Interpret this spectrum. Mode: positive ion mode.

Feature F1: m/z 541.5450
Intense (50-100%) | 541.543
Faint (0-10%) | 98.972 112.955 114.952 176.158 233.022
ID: Reads as inorganic or metal-containing ion. (p = 0.65). Elutes at 0.3 min.

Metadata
Species: Homo sapiens
Instrument: maXis
Study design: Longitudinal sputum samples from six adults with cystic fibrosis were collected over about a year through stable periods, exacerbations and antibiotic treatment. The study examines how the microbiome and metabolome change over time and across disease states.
Extract: ethyl acetate and methanol
Clinical group: cystic fibrosis
Material: sputum
Method: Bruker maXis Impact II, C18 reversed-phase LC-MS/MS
Title: Longitudinal CF Sputum Samples
Tags: Cystic Fibrosis
